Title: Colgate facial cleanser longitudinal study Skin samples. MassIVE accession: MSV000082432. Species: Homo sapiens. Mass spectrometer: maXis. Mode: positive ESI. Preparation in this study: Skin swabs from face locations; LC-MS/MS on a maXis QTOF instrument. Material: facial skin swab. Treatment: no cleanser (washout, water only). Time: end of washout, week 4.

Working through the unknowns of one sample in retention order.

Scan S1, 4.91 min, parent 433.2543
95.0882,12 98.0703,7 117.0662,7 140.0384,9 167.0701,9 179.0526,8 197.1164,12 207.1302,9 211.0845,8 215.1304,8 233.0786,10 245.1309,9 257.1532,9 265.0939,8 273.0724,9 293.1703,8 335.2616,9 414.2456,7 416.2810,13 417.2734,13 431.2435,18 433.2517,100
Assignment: Tentative composition C23H38NaO6+. Another ion of the same compound would help confirm this.

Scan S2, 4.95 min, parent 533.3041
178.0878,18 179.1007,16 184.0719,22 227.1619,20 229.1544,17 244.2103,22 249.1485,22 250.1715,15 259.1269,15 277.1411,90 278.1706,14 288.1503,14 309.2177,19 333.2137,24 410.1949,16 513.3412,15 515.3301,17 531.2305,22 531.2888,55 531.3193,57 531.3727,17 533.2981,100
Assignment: Unknown.

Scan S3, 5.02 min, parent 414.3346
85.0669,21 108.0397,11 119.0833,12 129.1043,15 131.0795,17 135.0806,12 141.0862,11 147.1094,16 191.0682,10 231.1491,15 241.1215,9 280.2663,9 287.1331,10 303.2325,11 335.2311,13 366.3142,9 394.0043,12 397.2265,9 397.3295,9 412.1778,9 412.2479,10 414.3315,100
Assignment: No confident match or formula.

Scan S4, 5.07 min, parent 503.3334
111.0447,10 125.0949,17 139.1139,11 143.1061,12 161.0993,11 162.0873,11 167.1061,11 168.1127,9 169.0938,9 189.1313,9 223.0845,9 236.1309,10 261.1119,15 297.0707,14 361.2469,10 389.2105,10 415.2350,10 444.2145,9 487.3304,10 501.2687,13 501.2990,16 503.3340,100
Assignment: Tentative composition C28H48NaO6+. A better scan would help confirm this.

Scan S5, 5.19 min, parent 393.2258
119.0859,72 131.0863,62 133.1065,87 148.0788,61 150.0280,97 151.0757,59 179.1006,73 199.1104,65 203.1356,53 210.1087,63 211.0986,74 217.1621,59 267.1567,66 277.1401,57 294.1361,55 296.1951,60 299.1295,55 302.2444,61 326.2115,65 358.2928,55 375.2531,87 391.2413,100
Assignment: Fragments with one fitting formula: 131.0863 C10H11+, 119.0859 C9H11+.

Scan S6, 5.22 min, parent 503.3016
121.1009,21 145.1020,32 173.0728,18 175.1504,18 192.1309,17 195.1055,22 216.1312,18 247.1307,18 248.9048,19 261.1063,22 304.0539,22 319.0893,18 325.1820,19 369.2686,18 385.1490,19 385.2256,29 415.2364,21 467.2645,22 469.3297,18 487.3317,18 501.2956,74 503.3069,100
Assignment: Fragments with one fitting formula: 145.1020 C11H13+, 121.1009 C9H13+.

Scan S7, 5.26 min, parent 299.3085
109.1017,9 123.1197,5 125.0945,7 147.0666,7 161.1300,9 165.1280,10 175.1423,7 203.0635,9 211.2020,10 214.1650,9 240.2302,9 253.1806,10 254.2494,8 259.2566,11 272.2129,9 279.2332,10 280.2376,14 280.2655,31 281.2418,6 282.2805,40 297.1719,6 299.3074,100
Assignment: Losses from the precursor: NH3 to 282.2805, C2H7N to 254.2494.

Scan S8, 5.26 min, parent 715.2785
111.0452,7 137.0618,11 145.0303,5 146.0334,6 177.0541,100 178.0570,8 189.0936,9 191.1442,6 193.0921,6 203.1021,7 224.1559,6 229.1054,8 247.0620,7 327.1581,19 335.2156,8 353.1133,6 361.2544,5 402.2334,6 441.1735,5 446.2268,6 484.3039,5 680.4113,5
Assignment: Tentatively COc1cc(C=CC(=O)OCC(Cc2ccc(O)c(OC)c2)C(COC(=O)C=Cc2ccc(O)c(OC)c2)Cc2ccc(O)c(OC)c2)ccc1O (C40H42O12, [M+H]+). Likely class: Dibenzylbutane lignans. A better scan would help confirm this.
Structure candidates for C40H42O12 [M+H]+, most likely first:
COc1cc(C=CC(=O)OCC(Cc2ccc(O)c(OC)c2)C(COC(=O)C=Cc2ccc(O)c(OC)c2)Cc2ccc(O)c(OC)c2)ccc1O 0.64
COc1ccc(C=CC(=O)OCC(Cc2ccc(O)c(OC)c2)C(COC(=O)C=Cc2ccc(O)c(OC)c2)Cc2ccc(O)c(OC)c2)cc1O 0.04
none of these 0.32
Peak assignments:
177.0541 = C10H9O3+
191.1442 = C13H19O+
229.1054 = C11H17O5+
327.1581 = C20H23O4+
361.2544 = C26H33O+
441.1735 = C21H29O10+

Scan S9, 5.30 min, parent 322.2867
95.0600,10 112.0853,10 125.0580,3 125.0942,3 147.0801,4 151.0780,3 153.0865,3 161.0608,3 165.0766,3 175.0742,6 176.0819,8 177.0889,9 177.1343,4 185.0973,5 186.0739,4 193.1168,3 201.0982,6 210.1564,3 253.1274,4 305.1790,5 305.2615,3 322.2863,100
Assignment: Ion formula C19H36N3O+; adduct and structure open. A better scan would help confirm this.

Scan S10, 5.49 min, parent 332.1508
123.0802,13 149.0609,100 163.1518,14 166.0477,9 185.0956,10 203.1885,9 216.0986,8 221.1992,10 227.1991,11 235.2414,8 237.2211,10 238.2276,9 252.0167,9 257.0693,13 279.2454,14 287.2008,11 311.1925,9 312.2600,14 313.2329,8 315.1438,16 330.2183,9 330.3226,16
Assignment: Tentative composition C18H22NO5+. A better scan would help confirm this.

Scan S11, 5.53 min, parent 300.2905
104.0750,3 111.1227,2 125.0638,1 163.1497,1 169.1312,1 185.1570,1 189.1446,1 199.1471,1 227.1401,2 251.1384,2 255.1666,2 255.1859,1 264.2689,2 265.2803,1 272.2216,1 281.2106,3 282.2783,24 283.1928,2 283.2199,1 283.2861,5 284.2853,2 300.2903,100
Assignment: Likely formula C18H37NO2 ([M+H]+, ion C18H38NO2+).
Peak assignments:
264.2689 = C18H34N+ (loss of 2 H2O)
282.2783 = C18H36NO+ (loss of H2O)
300.2903 = C18H38NO2+ precursor

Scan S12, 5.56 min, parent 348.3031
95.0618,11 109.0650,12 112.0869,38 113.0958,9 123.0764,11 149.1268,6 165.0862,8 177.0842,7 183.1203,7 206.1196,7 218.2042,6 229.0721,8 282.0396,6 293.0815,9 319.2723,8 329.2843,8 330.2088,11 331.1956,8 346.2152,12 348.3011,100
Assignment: Tentative composition C21H38N3O+. A better scan would help confirm this.

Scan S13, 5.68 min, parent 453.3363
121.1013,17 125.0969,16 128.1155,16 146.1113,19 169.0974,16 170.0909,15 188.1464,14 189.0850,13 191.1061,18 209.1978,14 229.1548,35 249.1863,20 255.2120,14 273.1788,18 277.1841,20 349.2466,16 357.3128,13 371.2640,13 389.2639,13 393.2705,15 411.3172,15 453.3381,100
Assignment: Tentative composition C30H45O3+. A better scan would help confirm this. Some main peaks are unassigned, so the spectrum may be mixed.

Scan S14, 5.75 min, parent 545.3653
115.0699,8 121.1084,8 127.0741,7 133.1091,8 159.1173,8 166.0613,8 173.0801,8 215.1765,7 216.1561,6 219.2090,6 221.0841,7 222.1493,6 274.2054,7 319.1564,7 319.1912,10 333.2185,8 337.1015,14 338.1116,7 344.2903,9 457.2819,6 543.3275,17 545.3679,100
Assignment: Tentative composition C27H54NaO9+. Another ion of the same compound would help confirm this.

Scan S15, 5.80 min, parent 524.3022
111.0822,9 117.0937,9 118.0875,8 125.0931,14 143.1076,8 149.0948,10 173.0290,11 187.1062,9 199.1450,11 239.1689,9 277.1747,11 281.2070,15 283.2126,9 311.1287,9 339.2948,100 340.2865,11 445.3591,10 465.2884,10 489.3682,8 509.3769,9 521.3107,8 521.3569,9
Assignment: Tentative composition C24H47NO9P+. A better scan would help confirm this.
